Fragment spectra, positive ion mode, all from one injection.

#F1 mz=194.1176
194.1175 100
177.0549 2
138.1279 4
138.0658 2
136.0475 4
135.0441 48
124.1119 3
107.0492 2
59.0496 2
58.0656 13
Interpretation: Likely formula C11H16NO2 ([M]+, ion C11H16NO2+). RT = 2.5 min.
Ranked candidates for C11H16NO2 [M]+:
  55% (4-carboxyphenyl)methyl-trimethylazanium, C[N+](C)(C)Cc1ccc(C(=O)O)cc1
  6% (3-carboxyphenyl)methyl-trimethylazanium, C[N+](C)(C)Cc1cccc(C(=O)O)c1
  39% not listed
Peak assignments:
  194.1175 precursor
  138.1279 C9H16N+
  135.0441 C8H7O2+
  124.1119 C8H14N+
  107.0492 C7H7O+
  59.0496 C3H7O+
  58.0656 C3H8N+

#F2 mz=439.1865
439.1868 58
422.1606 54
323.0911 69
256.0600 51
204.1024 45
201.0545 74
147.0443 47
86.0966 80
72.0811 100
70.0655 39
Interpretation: Likely formula C24H26N2O6 ([M+H]+, ion C24H27N2O6+). RT = 2.6 min.
Peak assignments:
  439.1868 precursor
  422.1606 C24H24NO6+
  323.0911 C19H15O5+
  256.0600 C14H10NO4+
  204.1024 C12H14NO2+
  201.0545 C12H9O3+
  147.0443 C9H7O2+
  86.0966 C5H12N+
  72.0811 C4H10N+
  70.0655 C4H8N+

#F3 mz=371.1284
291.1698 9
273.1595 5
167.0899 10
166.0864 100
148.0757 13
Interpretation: No confident match or formula. RT = 2.6 min

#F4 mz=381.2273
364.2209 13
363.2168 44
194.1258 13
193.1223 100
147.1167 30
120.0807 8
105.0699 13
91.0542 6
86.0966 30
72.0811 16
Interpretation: Formula candidates: C22H29N4O2+ 0.35. Losses from the precursor: H2O to 363.2168. Low-mass fragments fit 147.1167 C11H15+, 120.0807 C8H10N+, 105.0699 C8H9+, 91.0542 C7H7+, 86.0966 C5H12N+, 72.0811 C4H10N+. Commonly read as 86.0966 (leucine or isoleucine immonium), though other structures fit. RT = 2.7 min

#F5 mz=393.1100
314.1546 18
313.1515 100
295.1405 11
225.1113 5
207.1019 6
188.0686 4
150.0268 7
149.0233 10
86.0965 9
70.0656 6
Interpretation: Low-mass fragments fit 86.0965 C5H12N+, 70.0656 C4H8N+. RT = 2.7 min

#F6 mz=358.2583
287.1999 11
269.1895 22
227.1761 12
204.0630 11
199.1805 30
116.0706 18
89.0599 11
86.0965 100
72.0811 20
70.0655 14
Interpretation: Low-mass fragments fit 116.0706 C5H10NO2+, 89.0599 C4H9O2+, 86.0965 C5H12N+, 72.0811 C4H10N+, 70.0655 C4H8N+. Commonly read as 86.0965 (leucine or isoleucine immonium), though other structures fit. RT = 2.7 min

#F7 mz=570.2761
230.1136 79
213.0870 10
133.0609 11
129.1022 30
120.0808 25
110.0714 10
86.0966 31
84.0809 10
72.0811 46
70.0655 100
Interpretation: Low-mass fragments fit 120.0808 C8H10N+, 86.0966 C5H12N+, 84.0809 C5H10N+, 72.0811 C4H10N+, 70.0655 C4H8N+. Commonly read as 120.0808 (phenylalanine immonium), 86.0966 (leucine or isoleucine immonium), 70.0655 (proline immonium), though other structures fit. RT = 2.7 min

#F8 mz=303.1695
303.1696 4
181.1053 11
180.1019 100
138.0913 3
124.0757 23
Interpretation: Ion formula probably C17H23N2O3+. RT = 2.7 min.
Peak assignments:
  303.1696 precursor
  180.1019 C10H14NO2+
  124.0757 C7H10NO+

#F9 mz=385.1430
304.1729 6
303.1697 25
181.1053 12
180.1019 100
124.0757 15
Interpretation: Formula candidates: C17H25N2O6S+ 0.23. RT = 2.7 min

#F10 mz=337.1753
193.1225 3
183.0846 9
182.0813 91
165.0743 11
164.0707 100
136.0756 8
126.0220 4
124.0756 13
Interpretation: Ion formula probably C17H25N2O5+. This ion alone may not settle the call. RT = 2.7 min.
Peak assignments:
  182.0813 C9H12NO3+
  164.0707 C9H10NO2+
  136.0756 C8H10NO+
  124.0756 C7H10NO+

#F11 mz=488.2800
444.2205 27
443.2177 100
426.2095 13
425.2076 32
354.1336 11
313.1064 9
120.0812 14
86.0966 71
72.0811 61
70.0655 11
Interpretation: Low-mass fragments fit 120.0812 C8H10N+, 86.0966 C5H12N+, 72.0811 C4H10N+, 70.0655 C4H8N+. Commonly read as 86.0966 (leucine or isoleucine immonium), though other structures fit. RT = 2.8 min

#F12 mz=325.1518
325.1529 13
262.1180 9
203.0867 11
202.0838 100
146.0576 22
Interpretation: Likely formula C17H22N2O3 ([M+Na]+, ion C17H22N2NaO3+). This ion alone may not settle the call. RT = 2.8 min.
Peak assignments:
  325.1529 precursor
  202.0838 C10H13NNaO2+
  146.0576 C7H9NNaO+

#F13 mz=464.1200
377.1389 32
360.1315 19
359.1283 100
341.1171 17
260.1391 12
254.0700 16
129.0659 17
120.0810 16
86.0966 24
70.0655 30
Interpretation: Low-mass fragments fit 129.0659 C5H9N2O2+, 120.0810 C8H10N+, 86.0966 C5H12N+, 70.0655 C4H8N+. Commonly read as 120.0810 (phenylalanine immonium), 86.0966 (leucine or isoleucine immonium), 70.0655 (proline immonium), though other structures fit. RT = 2.8 min

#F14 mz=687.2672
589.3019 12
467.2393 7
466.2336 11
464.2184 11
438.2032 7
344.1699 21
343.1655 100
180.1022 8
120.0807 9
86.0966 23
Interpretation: Low-mass fragments fit 120.0807 C8H10N+, 86.0966 C5H12N+. Commonly read as 86.0966 (leucine or isoleucine immonium), though other structures fit. RT = 2.8 min

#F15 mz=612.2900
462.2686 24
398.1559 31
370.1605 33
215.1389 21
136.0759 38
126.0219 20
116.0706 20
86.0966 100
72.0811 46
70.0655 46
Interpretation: Low-mass fragments fit 136.0759 C8H10NO+, 116.0706 C5H10NO2+, 86.0966 C5H12N+, 72.0811 C4H10N+, 70.0655 C4H8N+. Commonly read as 136.0759 (tyrosine immonium), 86.0966 (leucine or isoleucine immonium), 70.0655 (proline immonium), though other structures fit. RT = 2.8 min

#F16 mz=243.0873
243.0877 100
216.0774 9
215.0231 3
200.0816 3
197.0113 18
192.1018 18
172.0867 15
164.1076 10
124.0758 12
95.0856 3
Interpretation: Ion formula C12H11N4O2+; adduct and structure open. RT = 2.8 min

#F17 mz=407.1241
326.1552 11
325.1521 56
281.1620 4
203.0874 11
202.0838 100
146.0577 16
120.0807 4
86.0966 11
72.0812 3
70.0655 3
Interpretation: Formula candidates: C17H24N2NaO6S+ 0.12. Low-mass fragments fit 86.0966 C5H12N+. RT = 2.8 min

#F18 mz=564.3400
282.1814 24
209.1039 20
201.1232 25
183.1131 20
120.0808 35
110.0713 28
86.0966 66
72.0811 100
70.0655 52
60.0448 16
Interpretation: Likely formula C28H45N5O7 ([M+H]+, ion C28H46N5O7+). This scan alone may not settle the call. RT = 2.8 min.
Peak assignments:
  282.1814 C14H24N3O3+
  209.1039 C9H13N4O2+
  201.1232 C9H17N2O3+
  183.1131 C9H15N2O2+
  120.0808 C8H10N+
  110.0713 C5H8N3+
  86.0966 C5H12N+
  72.0811 C4H10N+
  70.0655 C4H8N+
  60.0448 C2H6NO+

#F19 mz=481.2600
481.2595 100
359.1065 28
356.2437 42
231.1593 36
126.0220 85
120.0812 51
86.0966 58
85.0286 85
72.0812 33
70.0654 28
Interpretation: Likely formula C21H40N2O8S ([M+H]+, ion C21H41N2O8S+). RT = 2.8 min.
Ranked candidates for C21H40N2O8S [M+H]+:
  21% C[N+](C)(C)CC(CC(=O)[O-])OC(=O)CCCCCCCCCCC(=O)NCCS(=O)(=O)O (in silico)
  79% not listed
Peak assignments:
  481.2595 precursor
  356.2437 C19H34NO5+
  231.1593 C12H23O4+
  126.0220 C2H8NO3S+
  120.0812 C8H10N+
  86.0966 C5H12N+
  85.0286 C4H5O2+
  72.0812 C4H10N+
  70.0654 C4H8N+

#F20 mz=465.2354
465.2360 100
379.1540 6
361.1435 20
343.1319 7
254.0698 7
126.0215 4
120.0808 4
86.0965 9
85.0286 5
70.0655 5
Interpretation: Ion formula probably C25H34N2NaO5+. This ion alone may not settle the call. RT = 2.9 min.
Peak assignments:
  465.2360 precursor
  120.0808 C8H10N+
  86.0965 C5H12N+
  85.0286 C4H5O2+
  70.0655 C4H8N+

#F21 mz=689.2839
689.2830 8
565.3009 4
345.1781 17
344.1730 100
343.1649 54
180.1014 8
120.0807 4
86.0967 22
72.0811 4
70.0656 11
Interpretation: Low-mass fragments fit 86.0967 C5H12N+, 70.0656 C4H8N+. Commonly read as 86.0967 (leucine or isoleucine immonium), though other structures fit. RT = 2.9 min

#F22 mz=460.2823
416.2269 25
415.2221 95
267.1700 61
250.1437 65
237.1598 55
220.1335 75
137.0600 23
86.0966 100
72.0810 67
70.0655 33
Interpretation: Low-mass fragments fit 86.0966 C5H12N+, 72.0810 C4H10N+, 70.0655 C4H8N+. Commonly read as 86.0966 (leucine or isoleucine immonium), 70.0655 (proline immonium), though other structures fit. RT = 2.9 min

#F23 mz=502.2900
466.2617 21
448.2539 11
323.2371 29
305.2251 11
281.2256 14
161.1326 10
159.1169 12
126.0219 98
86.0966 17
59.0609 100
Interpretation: Formula candidates: C27H40N3O6+ 0.18. Low-mass fragments fit 161.1326 C12H17+, 159.1169 C12H15+, 86.0966 C5H12N+, 59.0609 C2H7N2+. Commonly read as 86.0966 (leucine or isoleucine immonium), though other structures fit. RT = 2.9 min

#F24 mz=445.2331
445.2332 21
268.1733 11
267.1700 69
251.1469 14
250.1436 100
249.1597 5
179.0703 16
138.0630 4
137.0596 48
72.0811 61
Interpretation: Tentatively JBIR-94, COc1cc(CCC(=O)NCCCCNC(=O)CCc2ccc(O)c(OC)c2)ccc1O (C24H32N2O6, [M+H]+). RT = 2.9 min.
Ranked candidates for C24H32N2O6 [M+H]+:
  70% JBIR-94, COc1cc(CCC(=O)NCCCCNC(=O)CCc2ccc(O)c(OC)c2)ccc1O
  30% not listed
Peak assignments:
  445.2332 precursor
  267.1700 C14H23N2O3+
  250.1436 C14H20NO3+
  249.1597 C14H21N2O2+
  179.0703 C10H11O3+
  137.0596 C8H9O2+
  72.0811 C4H10N+

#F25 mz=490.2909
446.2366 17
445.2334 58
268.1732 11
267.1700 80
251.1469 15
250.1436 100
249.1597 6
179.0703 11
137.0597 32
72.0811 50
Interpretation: Ion formula probably C26H40N3O6+. RT = 2.9 min.
Peak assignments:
  445.2334 C24H33N2O6+
  267.1700 C14H23N2O3+
  250.1436 C14H20NO3+
  249.1597 C14H21N2O2+
  179.0703 C10H11O3+
  137.0597 C8H9O2+
  72.0811 C4H10N+

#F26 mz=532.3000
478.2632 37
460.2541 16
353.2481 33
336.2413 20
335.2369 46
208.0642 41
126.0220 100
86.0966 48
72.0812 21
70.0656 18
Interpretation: Low-mass fragments fit 86.0966 C5H12N+, 72.0812 C4H10N+, 70.0656 C4H8N+. Commonly read as 86.0966 (leucine or isoleucine immonium), 70.0656 (proline immonium), though other structures fit. RT = 2.9 min

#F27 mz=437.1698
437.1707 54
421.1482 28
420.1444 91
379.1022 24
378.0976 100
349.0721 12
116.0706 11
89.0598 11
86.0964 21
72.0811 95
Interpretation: Ion formula probably C24H25N2O6+. RT = 2.9 min.
Peak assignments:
  437.1707 precursor
  420.1444 C24H22NO6+
  378.0976 C21H16NO6+
  349.0721 C20H13O6+
  116.0706 C5H10NO2+
  86.0964 C5H12N+
  72.0811 C4H10N+

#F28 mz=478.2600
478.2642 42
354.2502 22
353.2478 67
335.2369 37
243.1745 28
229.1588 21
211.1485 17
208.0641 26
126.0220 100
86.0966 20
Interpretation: Likely formula C26H43NO7S ([M+H-2H2O]+, ion C26H40NO5S+). RT = 3.0 min.
Ranked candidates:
  7% CC(CCC(=O)NCCS(=O)(=O)O)C1CCC2C3C=CC4CC(=O)CCC4(C)C3CC(O)C12C as [M+H-H2O]+ (in silico)
  4% CC(CCC(=O)NCCS(=O)(=O)O)C1CCC2=C3CCC4CC(=O)CCC4(C)C3C=CC21C as [M+H]+ (in silico)
  89% not listed
Peak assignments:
  478.2642 precursor
  353.2478 C24H33O2+
  335.2369 C24H31O+
  243.1745 C17H23O+
  229.1588 C16H21O+
  211.1485 C16H19+
  208.0641 C7H14NO4S+
  126.0220 C2H8NO3S+
  86.0966 C5H12N+

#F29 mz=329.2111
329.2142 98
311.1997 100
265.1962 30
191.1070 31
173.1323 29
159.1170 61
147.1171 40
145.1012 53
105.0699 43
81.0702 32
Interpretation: Losses from the precursor: H2O to 311.1997, CH2O2 + H2O to 265.1962. Low-mass fragments fit 173.1323 C13H17+, 159.1170 C12H15+, 147.1171 C11H15+, 145.1012 C11H13+, 105.0699 C8H9+, 81.0702 C6H9+. RT = 3.0 min

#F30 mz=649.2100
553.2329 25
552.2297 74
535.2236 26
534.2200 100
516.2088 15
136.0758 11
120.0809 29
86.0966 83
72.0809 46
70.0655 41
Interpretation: Low-mass fragments fit 120.0809 C8H10N+, 86.0966 C5H12N+, 72.0809 C4H10N+, 70.0655 C4H8N+. Commonly read as 120.0809 (phenylalanine immonium), 86.0966 (leucine or isoleucine immonium), 70.0655 (proline immonium), though other structures fit. RT = 3.0 min

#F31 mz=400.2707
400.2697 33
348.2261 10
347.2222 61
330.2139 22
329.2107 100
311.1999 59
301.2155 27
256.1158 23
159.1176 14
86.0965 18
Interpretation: Likely formula C21H34O6 ([M+NH4]+, ion C21H38NO6+). Likely class: Steroids and steroid derivatives. RT = 3.0 min.
Peak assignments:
  400.2697 precursor
  347.2222 C21H31O4+
  329.2107 C21H29O3+
  311.1999 C21H27O2+
  301.2155 C20H29O2+
  159.1176 C12H15+

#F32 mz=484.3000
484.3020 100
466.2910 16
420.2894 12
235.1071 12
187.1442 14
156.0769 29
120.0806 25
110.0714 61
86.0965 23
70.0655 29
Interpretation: Ion formula probably C24H42N3O7+. This scan alone may not settle the call. RT = 3.0 min.
Peak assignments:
  484.3020 precursor
  466.2910 C24H40N3O6+
  235.1071 C12H15N2O3+
  187.1442 C9H19N2O2+
  156.0769 C6H10N3O2+
  120.0806 C8H10N+
  110.0714 C5H8N3+
  86.0965 C5H12N+
  70.0655 C4H8N+

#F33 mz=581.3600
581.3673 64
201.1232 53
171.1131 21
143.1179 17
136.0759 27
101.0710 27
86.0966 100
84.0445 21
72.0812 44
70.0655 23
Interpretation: Low-mass fragments fit 136.0759 C8H10NO+, 101.0710 C4H9N2O+, 86.0966 C5H12N+, 84.0445 C4H6NO+, 72.0812 C4H10N+, 70.0655 C4H8N+. Commonly read as 136.0759 (tyrosine immonium), 86.0966 (leucine or isoleucine immonium), 84.0445 (glutamate or glutamine fragment), though other structures fit. RT = 3.0 min

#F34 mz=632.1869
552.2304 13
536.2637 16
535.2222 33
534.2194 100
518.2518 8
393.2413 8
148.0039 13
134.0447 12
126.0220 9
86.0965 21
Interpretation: Losses from the precursor: SO3 to 552.2304. Low-mass fragments fit 86.0965 C5H12N+. Commonly read as 86.0965 (leucine or isoleucine immonium), though other structures fit. RT = 3.0 min

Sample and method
Organism or sample type: Mus musculus
MS platform: Q Exactive
Preparation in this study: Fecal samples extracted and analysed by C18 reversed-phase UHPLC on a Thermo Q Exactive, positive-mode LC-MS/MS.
Sample: latitude and longitude as deposited: 42.06 N, 87.67 W; material: feces; strain: C57BL/6N; method: C18 RP UHPLC, Q Exactive, positive mode; time: before sleep disruption; medium: high-fat diet; treatment: control (no sleep disruption)
Title: ONR MouseStudy
Tags: Sleep Disruption
